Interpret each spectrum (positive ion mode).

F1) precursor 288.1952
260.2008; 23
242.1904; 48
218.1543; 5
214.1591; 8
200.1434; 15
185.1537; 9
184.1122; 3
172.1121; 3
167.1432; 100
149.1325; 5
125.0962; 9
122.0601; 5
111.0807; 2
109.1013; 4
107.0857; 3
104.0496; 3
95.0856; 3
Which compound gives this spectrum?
Fragments with one fitting formula: 167.1432 C11H19O+, 125.0962 C8H13O+. No formula scored well. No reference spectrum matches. Observed at 595 s.

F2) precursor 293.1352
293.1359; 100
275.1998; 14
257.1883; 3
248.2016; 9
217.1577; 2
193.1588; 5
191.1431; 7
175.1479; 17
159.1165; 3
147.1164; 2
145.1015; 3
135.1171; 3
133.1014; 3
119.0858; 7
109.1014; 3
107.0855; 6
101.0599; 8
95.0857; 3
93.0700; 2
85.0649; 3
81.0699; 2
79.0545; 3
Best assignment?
Fragments with one fitting formula: 147.1164 C11H15+, 135.1171 C10H15+, 133.1014 C10H13+, 119.0858 C9H11+, 109.1014 C8H13+, 107.0855 C8H11+, 101.0599 C5H9O2+, 95.0857 C7H11+, 93.0700 C7H9+, 85.0649 C5H9O+, 81.0699 C6H9+, 79.0545 C6H7+. No formula scored well. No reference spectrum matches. Observed at 598 s.

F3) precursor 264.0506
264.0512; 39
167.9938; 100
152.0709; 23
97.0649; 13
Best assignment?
No formula scored well. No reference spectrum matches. Observed at 599 s.

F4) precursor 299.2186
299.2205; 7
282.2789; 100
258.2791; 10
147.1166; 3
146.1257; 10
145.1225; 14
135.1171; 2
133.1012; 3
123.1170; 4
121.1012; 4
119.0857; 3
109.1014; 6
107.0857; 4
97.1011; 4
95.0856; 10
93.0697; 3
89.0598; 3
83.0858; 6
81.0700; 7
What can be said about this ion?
Fragments with one fitting formula: 145.1225 C8H17O2+, 95.0856 C7H11+, 83.0858 C6H11+, 81.0700 C6H9+. No formula scored well. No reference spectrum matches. Observed at 602 s.

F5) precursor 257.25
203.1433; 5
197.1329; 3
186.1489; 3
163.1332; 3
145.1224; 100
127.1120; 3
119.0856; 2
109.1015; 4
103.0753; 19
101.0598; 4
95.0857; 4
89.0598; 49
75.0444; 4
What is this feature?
No formula scored well. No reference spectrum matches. Observed at 604 s.

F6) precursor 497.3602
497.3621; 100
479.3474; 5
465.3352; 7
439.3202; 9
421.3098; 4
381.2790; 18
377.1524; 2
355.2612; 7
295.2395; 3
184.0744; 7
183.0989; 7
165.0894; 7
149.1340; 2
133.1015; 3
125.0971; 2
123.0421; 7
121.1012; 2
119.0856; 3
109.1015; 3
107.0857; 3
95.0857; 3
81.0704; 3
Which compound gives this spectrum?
Fragments with one fitting formula: 133.1015 C10H13+, 121.1012 C9H13+, 119.0856 C9H11+, 109.1015 C8H13+, 107.0857 C8H11+, 95.0857 C7H11+, 81.0704 C6H9+. No formula scored well. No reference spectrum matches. Observed at 604 s.

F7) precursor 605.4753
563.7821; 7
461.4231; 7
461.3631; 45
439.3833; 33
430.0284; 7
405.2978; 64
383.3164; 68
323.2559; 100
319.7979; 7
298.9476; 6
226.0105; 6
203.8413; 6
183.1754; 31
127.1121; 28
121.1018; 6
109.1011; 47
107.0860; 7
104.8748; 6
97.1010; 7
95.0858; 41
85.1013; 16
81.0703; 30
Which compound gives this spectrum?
Fragments with one fitting formula: 127.1121 C8H15O+, 121.1018 C9H13+, 109.1011 C8H13+, 107.0860 C8H11+, 97.1010 C7H13+, 95.0858 C7H11+, 85.1013 C6H13+, 81.0703 C6H9+. No formula scored well. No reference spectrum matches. Observed at 604 s.

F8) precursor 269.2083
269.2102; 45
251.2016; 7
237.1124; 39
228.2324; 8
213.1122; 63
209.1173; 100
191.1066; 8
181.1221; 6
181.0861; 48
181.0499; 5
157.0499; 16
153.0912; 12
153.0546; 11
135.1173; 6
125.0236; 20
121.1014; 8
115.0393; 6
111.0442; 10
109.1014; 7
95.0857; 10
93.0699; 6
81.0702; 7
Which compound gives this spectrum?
No formula scored well. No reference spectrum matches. Observed at 606 s.

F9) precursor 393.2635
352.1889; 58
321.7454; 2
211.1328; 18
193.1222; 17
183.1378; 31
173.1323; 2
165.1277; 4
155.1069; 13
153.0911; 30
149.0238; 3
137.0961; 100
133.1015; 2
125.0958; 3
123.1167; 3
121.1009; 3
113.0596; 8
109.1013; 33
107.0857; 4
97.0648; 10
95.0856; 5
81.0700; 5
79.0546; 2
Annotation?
Fragments with one fitting formula: 155.1069 C9H15O2+, 137.0961 C9H13O+, 113.0596 C6H9O2+, 109.1013 C8H13+, 97.0648 C6H9O+. No formula scored well. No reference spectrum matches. Observed at 610 s.

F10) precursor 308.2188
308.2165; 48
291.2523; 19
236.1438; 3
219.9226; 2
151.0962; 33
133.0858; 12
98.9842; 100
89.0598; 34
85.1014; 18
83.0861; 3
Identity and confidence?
Fragments with one fitting formula: 133.0858 C6H13O3+, 89.0598 C4H9O2+, 85.1014 C6H13+. No formula scored well. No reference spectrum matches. Observed at 611 s.

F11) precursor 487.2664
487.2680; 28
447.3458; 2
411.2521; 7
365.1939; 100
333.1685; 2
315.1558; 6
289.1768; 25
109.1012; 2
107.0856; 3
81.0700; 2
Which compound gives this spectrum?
No formula scored well. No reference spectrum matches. Observed at 613 s.

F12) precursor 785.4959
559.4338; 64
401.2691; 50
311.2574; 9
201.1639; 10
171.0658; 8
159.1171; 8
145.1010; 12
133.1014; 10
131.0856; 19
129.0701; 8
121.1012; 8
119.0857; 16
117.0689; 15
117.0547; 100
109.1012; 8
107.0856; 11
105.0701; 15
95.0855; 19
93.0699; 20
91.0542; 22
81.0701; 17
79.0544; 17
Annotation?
Fragments with one fitting formula: 159.1171 C12H15+, 145.1010 C11H13+, 133.1014 C10H13+, 131.0856 C10H11+, 129.0701 C10H9+, 121.1012 C9H13+, 119.0857 C9H11+, 117.0547 C5H9O3+, 109.1012 C8H13+, 107.0856 C8H11+, 105.0701 C8H9+, 95.0855 C7H11+, 93.0699 C7H9+, 91.0542 C7H7+, 81.0701 C6H9+, 79.0544 C6H7+. No formula scored well. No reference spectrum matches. Observed at 615 s.

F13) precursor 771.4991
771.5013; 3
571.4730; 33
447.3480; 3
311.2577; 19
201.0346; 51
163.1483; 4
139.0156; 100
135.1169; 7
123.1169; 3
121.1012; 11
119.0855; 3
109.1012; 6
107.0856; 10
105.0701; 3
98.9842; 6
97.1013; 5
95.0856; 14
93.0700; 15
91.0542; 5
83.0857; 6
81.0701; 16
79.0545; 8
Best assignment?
Fragments with one fitting formula: 135.1169 C10H15+, 121.1012 C9H13+, 109.1012 C8H13+, 107.0856 C8H11+, 97.1013 C7H13+, 95.0856 C7H11+, 93.0700 C7H9+, 83.0857 C6H11+, 81.0701 C6H9+, 79.0545 C6H7+. No formula scored well. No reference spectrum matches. Observed at 631 s.

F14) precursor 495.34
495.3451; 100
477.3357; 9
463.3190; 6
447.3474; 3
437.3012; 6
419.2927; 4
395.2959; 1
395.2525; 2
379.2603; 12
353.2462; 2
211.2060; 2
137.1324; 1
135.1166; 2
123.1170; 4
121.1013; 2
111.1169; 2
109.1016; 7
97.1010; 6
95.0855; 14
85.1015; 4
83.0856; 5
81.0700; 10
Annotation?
Fragments with one fitting formula: 137.1324 C10H17+, 135.1166 C10H15+, 123.1170 C9H15+, 121.1013 C9H13+, 111.1169 C8H15+, 109.1016 C8H13+, 97.1010 C7H13+, 95.0855 C7H11+, 85.1015 C6H13+, 83.0856 C6H11+, 81.0700 C6H9+. No formula scored well. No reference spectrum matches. Observed at 633 s.

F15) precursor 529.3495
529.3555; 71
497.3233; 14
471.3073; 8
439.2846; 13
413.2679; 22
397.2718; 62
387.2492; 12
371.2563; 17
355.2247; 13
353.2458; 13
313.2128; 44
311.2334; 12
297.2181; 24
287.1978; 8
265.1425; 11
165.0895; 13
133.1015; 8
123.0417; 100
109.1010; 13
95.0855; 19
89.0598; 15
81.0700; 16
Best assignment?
Fragments with one fitting formula: 133.1015 C10H13+, 109.1010 C8H13+, 95.0855 C7H11+, 89.0598 C4H9O2+, 81.0700 C6H9+. No formula scored well. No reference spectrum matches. Observed at 638 s.

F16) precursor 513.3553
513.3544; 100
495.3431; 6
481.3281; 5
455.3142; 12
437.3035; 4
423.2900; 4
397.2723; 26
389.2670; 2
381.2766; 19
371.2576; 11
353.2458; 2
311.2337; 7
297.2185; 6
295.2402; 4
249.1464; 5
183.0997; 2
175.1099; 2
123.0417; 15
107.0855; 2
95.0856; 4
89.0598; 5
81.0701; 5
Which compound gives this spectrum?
Fragments with one fitting formula: 107.0855 C8H11+, 95.0856 C7H11+, 89.0598 C4H9O2+, 81.0701 C6H9+. No formula scored well. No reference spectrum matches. Observed at 645 s.

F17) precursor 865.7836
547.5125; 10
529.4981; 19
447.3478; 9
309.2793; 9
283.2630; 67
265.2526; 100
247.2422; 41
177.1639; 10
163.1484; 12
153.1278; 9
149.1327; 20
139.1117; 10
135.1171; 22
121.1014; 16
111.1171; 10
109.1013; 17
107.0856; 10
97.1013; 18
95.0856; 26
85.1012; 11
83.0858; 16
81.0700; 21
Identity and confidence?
Fragments with one fitting formula: 163.1484 C12H19+, 153.1278 C10H17O+, 149.1327 C11H17+, 139.1117 C9H15O+, 135.1171 C10H15+, 121.1014 C9H13+, 111.1171 C8H15+, 109.1013 C8H13+, 107.0856 C8H11+, 97.1013 C7H13+, 95.0856 C7H11+, 85.1012 C6H13+, 83.0858 C6H11+, 81.0700 C6H9+. No formula scored well. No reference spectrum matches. Observed at 646 s.

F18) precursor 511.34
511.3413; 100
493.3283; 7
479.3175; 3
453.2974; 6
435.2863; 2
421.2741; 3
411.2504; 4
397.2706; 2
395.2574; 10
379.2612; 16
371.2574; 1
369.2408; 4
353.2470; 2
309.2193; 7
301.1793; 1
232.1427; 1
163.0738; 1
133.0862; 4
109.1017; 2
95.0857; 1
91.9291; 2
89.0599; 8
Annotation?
Fragments with one fitting formula: 133.0862 C6H13O3+, 109.1017 C8H13+, 95.0857 C7H11+, 89.0599 C4H9O2+. No formula scored well. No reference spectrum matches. Observed at 649 s.

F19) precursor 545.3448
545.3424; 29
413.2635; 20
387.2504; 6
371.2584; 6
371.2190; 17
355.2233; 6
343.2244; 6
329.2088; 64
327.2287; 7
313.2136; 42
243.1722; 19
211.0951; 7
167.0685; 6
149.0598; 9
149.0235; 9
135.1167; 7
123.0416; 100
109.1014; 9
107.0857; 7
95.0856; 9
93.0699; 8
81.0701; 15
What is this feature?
Fragments with one fitting formula: 135.1167 C10H15+, 109.1014 C8H13+, 107.0857 C8H11+, 95.0856 C7H11+, 93.0699 C7H9+, 81.0701 C6H9+. No formula scored well. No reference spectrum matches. Observed at 650 s.

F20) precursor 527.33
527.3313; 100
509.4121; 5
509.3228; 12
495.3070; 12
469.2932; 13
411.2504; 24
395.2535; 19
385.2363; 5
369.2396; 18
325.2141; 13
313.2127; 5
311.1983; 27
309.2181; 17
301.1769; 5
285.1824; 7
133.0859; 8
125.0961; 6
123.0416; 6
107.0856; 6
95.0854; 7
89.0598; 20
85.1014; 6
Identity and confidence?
Fragments with one fitting formula: 133.0859 C6H13O3+, 125.0961 C8H13O+, 107.0856 C8H11+, 95.0854 C7H11+, 89.0598 C4H9O2+, 85.1014 C6H13+. No formula scored well. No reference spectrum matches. Observed at 651 s.

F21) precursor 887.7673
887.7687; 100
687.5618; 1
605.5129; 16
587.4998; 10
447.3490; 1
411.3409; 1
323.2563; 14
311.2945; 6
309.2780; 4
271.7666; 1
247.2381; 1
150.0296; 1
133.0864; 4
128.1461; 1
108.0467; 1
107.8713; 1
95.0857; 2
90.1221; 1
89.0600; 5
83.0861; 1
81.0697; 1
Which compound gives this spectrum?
Fragments with one fitting formula: 150.0296 C6H4N3O2+, 133.0864 C6H13O3+, 95.0857 C7H11+, 89.0600 C4H9O2+, 83.0861 C6H11+, 81.0697 C6H9+. No formula scored well. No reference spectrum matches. Observed at 654 s.

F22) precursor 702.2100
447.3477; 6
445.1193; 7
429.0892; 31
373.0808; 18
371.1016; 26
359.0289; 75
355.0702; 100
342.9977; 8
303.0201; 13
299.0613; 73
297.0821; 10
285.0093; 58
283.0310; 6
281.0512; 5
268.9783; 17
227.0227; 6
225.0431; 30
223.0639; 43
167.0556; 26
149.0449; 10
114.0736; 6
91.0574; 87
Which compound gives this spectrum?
Likely siloxane background ion. Observed at 674 s.

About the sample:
Study organism: Pseudonitzschia
Mass spectrometer: Q-Exactive
Study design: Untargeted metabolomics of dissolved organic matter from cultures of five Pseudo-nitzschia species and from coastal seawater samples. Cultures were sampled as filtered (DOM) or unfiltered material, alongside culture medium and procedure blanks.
Dataset: Pseudonitzschia Metabolomes
Tags: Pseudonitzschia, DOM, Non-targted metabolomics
